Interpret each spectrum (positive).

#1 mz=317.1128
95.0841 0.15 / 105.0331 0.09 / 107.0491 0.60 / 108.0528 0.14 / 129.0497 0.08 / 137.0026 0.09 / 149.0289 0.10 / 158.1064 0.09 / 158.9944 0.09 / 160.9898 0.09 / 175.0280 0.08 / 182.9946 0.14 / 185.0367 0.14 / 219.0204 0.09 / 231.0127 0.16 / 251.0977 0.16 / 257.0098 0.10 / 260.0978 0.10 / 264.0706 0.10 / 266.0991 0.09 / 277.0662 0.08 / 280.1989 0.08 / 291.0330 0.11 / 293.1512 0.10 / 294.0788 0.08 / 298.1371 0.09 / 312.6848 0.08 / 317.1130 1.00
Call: Ion formula probably C15H22ClO5+. The call may need more than this one scan. Elutes at 3.7 min.

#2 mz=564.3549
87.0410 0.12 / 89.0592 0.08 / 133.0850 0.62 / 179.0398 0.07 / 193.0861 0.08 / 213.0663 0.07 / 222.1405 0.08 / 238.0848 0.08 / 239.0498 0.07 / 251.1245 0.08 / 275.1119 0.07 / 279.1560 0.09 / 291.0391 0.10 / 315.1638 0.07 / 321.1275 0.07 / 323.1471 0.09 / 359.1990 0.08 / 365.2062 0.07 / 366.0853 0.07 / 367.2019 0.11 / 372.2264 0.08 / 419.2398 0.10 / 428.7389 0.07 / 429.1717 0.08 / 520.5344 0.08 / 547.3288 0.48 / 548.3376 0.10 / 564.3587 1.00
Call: Ion formula probably C24H54NO13+. A better scan would help confirm this. Elutes at 2.9 min.

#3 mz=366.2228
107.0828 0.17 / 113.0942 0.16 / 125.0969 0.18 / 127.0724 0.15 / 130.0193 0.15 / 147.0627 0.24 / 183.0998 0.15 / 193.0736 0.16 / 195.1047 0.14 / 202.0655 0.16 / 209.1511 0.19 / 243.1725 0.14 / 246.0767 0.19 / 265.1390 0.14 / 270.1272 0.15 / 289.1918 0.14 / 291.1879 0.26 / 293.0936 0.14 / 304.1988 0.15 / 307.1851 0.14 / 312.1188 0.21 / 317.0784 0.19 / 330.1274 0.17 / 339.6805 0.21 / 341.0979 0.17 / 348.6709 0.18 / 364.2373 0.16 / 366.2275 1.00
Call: Ion formula probably C18H33NNaO5+. This ion alone may not settle the call. Elutes at 4.1 min.

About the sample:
Organism or sample type: Homo sapiens
Acquired on: maXis
Study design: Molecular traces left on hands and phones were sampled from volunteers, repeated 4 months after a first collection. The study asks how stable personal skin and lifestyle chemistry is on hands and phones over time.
Material: hand skin swab
Extract: ethanol-water (1:1)
Time: 4 months after first collection (Time2)
Method: maXis Impact, ESI positive
Study: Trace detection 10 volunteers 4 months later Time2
